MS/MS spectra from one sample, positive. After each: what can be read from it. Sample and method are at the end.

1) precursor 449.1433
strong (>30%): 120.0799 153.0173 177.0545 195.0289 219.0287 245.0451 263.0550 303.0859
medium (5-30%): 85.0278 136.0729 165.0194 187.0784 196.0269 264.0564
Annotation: Losses from the precursor: C6H10O4 to 303.0859. Fragments with one fitting formula: 120.0799 C8H10N+, 85.0278 C4H5O2+. Commonly read as 120.0799 (phenylalanine immonium), though other structures fit. RT = 171 s

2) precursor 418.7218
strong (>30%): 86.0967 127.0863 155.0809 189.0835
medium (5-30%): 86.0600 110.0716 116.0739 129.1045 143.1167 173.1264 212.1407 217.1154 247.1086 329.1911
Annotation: Fragments with one fitting formula: 127.0863 C6H11N2O+, 86.0967 C5H12N+, 86.0600 C4H8NO+. Commonly read as 86.0967 (leucine or isoleucine immonium), though other structures fit. RT = 100 s

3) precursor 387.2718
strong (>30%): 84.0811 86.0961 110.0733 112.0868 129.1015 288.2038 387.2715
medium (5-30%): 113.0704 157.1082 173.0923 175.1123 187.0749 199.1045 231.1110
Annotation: Fragments with one fitting formula: 157.1082 C6H13N4O+, 113.0704 C5H9N2O+, 112.0868 C5H10N3+, 86.0961 C5H12N+, 84.0811 C5H10N+. Commonly read as 86.0961 (leucine or isoleucine immonium), 84.0811 (lysine or pipecolate immonium), though other structures fit. Candidate ion formulas, none certain: C17H35N6O4+ 0.48. RT = 95 s

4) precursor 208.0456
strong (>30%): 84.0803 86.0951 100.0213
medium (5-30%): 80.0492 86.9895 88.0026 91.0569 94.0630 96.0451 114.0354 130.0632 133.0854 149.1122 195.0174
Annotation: Not annotated. RT = 112 s

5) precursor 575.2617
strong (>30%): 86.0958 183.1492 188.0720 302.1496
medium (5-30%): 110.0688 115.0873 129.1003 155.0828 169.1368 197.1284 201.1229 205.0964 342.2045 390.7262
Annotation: Fragments with one fitting formula: 86.0958 C5H12N+. Commonly read as 86.0958 (leucine or isoleucine immonium), though other structures fit. RT = 180 s

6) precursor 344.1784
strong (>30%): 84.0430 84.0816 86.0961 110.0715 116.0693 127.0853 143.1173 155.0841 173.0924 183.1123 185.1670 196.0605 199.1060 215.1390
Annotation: Fragments with one fitting formula: 143.1173 C7H15N2O+, 86.0961 C5H12N+. Commonly read as 86.0961 (leucine or isoleucine immonium), though other structures fit. RT = 106 s

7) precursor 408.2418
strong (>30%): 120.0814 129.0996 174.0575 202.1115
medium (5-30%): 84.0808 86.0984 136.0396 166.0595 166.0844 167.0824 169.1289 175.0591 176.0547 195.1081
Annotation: Fragments with one fitting formula: 84.0808 C5H10N+. Commonly read as 84.0808 (lysine or pipecolate immonium), though other structures fit. RT = 177 s

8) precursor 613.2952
strong (>30%): 155.0832 169.0962 [C8H13N2O2+] 189.0819 226.1133 [C5H16N5O5+] 244.1303 [C11H14N7+] 352.1632 [C17H24N2O6+•] 485.2340 [C20H33N6O8+] 613.2888 [C25H41N8O10+ precursor]
medium (5-30%): 242.1117 [C8H14N6O3+•] 295.1635 301.1496 313.1555 [C21H19N3+•] 370.1710 486.2388
Annotation: Likely formula C25H40N8O10 ([M+H]+, ion C25H41N8O10+). A better scan would help confirm this. RT = 91 s

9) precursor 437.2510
strong (>30%): 116.0723 127.0847 156.0765 [C6H10N3O2+] 157.1322 235.1194 253.1295 [C11H17N4O3+]
medium (5-30%): 86.0964 [C5H12N+] 110.0694 120.0808 [C8H10N+] 136.0730 166.0602 [C7H8N3O2+] 183.1435 227.1124 [C9H15N4O3+] 254.1313
Annotation: Tentative composition C20H33N6O5+. RT = 91 s

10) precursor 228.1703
strong (>30%): 84.0807 [C5H10N+] 99.0913 [C5H11N2+] 127.0863 [C6H11N2O+] 183.1492 [C10H19N2O+ (loss of CH3NO)] 184.1064 211.1435 [C11H19N2O2+ (loss of NH3)]
medium (5-30%): 85.0401 [C3H5N2O+] 112.0762 [C6H10NO+] 113.0715 [C5H9N2O+] 138.1273 [C9H16N+ (loss of C2H6N2O2)] 139.0871 [C7H11N2O+ (loss of C4H11NO)] 141.0642 159.0776 212.1011
Annotation: Tentative composition C11H22N3O2+. RT = 57 s

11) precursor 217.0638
strong (>30%): 91.0543 [C7H7+] 103.0556 113.0691 121.0641 [C8H9O+ (loss of H4N2O2S)] 126.0372 [C6H8NS+ (loss of C2H5NO3)] 171.0586 [C7H11N2OS+ (loss of CH2O2)] 172.0413 [C7H10NO2S+ (loss of CH3NO)]
medium (5-30%): 77.0373 93.0701 [C7H9+] 96.0438 [C5H6NO+] 143.0658 147.0894 170.0578 200.0334
Annotation: Tentative composition C8H13N2O3S+. RT = 109 s.
Candidates for C8H12N2O3S [M+H]+, with the chance of each: 1-hydroxy-4-[2-(sulfamoylamino)ethyl]benzene, NS(=O)(=O)NCCc1ccc(O)cc1: 0.15 | not listed: 0.85

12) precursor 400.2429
strong (>30%): 86.0963 [C5H12N+] 183.1494 [C10H19N2O+] 190.1072 [C8H16NO4+]
medium (5-30%): 84.0439 [C4H6NO+] 84.0808 [C5H10N+] 120.0813 [C8H10N+] 129.1067 130.0491 [C5H8NO3+] 143.1166 [C7H15N2O+] 148.0595 [C5H10NO4+] 191.1102 211.1404 229.1539 [C11H21N2O3+] 303.1919 [C14H27N2O5+ (loss of C5H7NO)]
Annotation: Tentative composition C19H34N3O6+. A better scan would help confirm this. RT = 162 s.
Candidates for C19H33N3O6 [M+H]+, with the chance of each: COC(=O)CNC(=O)C(CC(C)C)NC(=O)C1CCCN1C(=O)OC(C)(C)C: 0.13 | not listed: 0.87

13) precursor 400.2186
strong (>30%): 127.0863 [C6H11N2O+] 141.1003 155.0804 [C7H11N2O2+] 186.1217 187.1054 244.1295 [C10H18N3O4+]
medium (5-30%): 86.0961 [C5H12N+] 116.0718 147.0758 [C5H11N2O3+] 156.0830 169.0937 173.0920 [C7H13N2O3+] 226.1169 245.1180
Annotation: Tentative composition C17H30N5O6+. RT = 82 s

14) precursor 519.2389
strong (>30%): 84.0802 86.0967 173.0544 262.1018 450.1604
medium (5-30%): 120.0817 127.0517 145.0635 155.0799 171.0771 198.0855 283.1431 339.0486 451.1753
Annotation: Losses from the precursor: C5H8 to 451.1753. Fragments with one fitting formula: 86.0967 C5H12N+, 84.0802 C5H10N+. Commonly read as 86.0967 (leucine or isoleucine immonium), 84.0802 (lysine or pipecolate immonium), though other structures fit. RT = 118 s

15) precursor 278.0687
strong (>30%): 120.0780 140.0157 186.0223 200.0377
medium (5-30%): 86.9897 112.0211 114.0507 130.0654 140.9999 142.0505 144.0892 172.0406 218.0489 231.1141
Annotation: Fragments with one fitting formula: 130.0654 C9H8N+. Commonly read as 130.0654 (indole methylene), though other structures fit. Candidate ion formulas, none certain: C10H16NO6S+ 0.30. RT = 177 s

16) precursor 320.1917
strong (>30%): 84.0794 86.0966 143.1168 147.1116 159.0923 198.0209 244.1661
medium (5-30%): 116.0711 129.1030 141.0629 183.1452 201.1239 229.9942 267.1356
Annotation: Fragments with one fitting formula: 86.0966 C5H12N+. Commonly read as 86.0966 (leucine or isoleucine immonium), though other structures fit. RT = 102 s

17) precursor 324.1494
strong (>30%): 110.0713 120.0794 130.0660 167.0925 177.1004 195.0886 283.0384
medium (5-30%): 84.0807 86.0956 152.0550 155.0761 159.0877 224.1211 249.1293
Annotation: Fragments with one fitting formula: 167.0925 C7H11N4O+, 110.0713 C5H8N3+, 86.0956 C5H12N+, 84.0807 C5H10N+. Commonly read as 110.0713 (histidine immonium), 86.0956 (leucine or isoleucine immonium), 84.0807 (lysine or pipecolate immonium), though other structures fit. RT = 132 s

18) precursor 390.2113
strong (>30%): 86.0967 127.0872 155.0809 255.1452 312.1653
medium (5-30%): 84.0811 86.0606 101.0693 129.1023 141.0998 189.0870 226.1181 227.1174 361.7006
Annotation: Fragments with one fitting formula: 155.0809 C7H11N2O2+, 129.1023 C6H13N2O+, 86.0967 C5H12N+, 86.0606 C4H8NO+, 84.0811 C5H10N+. Commonly read as 86.0967 (leucine or isoleucine immonium), 84.0811 (lysine or pipecolate immonium), though other structures fit. RT = 115 s

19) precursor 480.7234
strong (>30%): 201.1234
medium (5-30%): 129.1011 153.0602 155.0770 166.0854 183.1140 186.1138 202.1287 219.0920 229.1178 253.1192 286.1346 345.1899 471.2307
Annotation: Unknown. RT = 105 s

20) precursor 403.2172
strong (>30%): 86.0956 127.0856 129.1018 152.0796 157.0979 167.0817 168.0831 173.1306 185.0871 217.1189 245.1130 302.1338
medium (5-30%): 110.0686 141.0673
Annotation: Fragments with one fitting formula: 129.1018 C6H13N2O+, 86.0956 C5H12N+. Commonly read as 86.0956 (leucine or isoleucine immonium), though other structures fit. RT = 96 s

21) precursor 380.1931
strong (>30%): 86.0983 110.0704 [C5H8N3+] 156.0764 [C6H10N3O2+]
medium (5-30%): 84.0429 84.0811 [C5H10N+] 111.0702 116.0704 [C5H10NO2+] 129.1019 [C6H13N2O+] 136.0733 173.0906 195.1092 [C5H15N4O4+] 226.1139 [C5H16N5O5+] 283.1411 324.1517
Annotation: Tentative composition C17H26N5O5+. This ion alone may not settle the call. RT = 95 s

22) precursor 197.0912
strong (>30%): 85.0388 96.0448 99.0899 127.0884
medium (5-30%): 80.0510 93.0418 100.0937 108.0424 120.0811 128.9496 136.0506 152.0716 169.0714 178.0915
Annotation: Tentative composition C9H13N2O3+. A better scan would help confirm this. RT = 87 s

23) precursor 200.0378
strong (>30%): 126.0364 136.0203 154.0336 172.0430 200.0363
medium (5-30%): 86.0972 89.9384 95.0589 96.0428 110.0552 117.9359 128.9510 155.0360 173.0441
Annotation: Tentative composition C8H10NO3S+. RT = 120 s

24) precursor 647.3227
strong (>30%): 84.0818 86.0969 [C5H12N+] 120.0807 [C8H10N+] 183.1496 [C10H19N2O+] 188.0705 [C11H10NO2+] 205.1003 211.1444 [C11H19N2O2+] 233.0970 [C12H15N3S+•] 415.2354
medium (5-30%): 129.1004 201.1195 217.1331 [C13H17N2O+] 226.1203 227.1069
Annotation: Likely formula C31H46N6O7S ([M+H]+, ion C31H47N6O7S+). A better scan would help confirm this. RT = 180 s

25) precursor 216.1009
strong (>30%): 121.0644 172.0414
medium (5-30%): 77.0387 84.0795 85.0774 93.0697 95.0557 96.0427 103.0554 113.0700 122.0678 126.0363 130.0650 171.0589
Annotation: Tentative composition C13H14NO2+. A better scan would help confirm this. Much of the strong signal is not assigned to this ion. RT = 110 s

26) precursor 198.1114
strong (>30%): 83.0372 96.0442 [C5H6NO+] 110.0600 [C6H8NO+ (loss of C4H8O2)] 152.1061 [C9H14NO+ (loss of CH2O2)] 198.1110 [C10H16NO3+ precursor]
medium (5-30%): 82.0635 91.0550 122.0845 136.0968 142.0490 [C6H8NO3+ (loss of C4H8)] 145.0295 146.0293 150.0644 178.0617
Annotation: Tentative composition C10H16NO3+. A better scan would help confirm this. RT = 170 s.
Candidates for C10H15NO3 [M+H]+, with the chance of each: 2-(furan-2-ylamino)-4-methylpentanoic acid, CC(C)CC(Nc1ccco1)C(=O)O: 0.11 | 1,3-octadienoylglycine, CCCCC=CC(C=O)=NCC(=O)O: 0.07 | 1,6-octadienoylglycine, CC=CCCCC(C=O)=NCC(=O)O: 0.04 | not listed: 0.78

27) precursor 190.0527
strong (>30%): 86.0965 [C5H12N+]
medium (5-30%): 86.0610 87.0996 88.0383 [C3H6NO2+] 98.0617 104.9989 110.0691 120.0808 126.0356 132.1016 143.1191 146.0644
weak (<5%): 114.0402 172.0450
Annotation: Tentative composition C7H12NO3S+. This spectrum alone may not be enough to confirm it. RT = 69 s.
Candidates for C7H11NO3S [M+H]+, with the chance of each: 2-(2-oxopropyl)-1,3-thiazolidine-4-carboxylic acid, CC(=O)CC1NC(C(=O)O)CS1: 0.10 | 2-propanoyl-1,3-thiazolidine-4-carboxylic acid, CCC(=O)C1NC(C(=O)O)CS1: 0.04 | not listed: 0.86

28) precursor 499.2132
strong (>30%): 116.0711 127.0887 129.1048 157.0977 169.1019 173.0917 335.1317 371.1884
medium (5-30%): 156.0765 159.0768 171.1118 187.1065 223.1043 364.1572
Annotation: Fragments with one fitting formula: 173.0917 C7H13N2O3+, 156.0765 C6H10N3O2+. RT = 118 s

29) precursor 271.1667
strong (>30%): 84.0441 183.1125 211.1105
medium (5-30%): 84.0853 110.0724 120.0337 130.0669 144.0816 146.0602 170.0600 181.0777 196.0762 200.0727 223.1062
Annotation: Fragments with one fitting formula: 84.0441 C4H6NO+. Commonly read as 84.0441 (glutamate or glutamine fragment), though other structures fit. RT = 178 s

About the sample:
Acquired on: maXis
Method: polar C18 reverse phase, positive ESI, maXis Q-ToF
Time: 72 h anaerobic incubation
Extract: methanol
Run type: medium control
Project: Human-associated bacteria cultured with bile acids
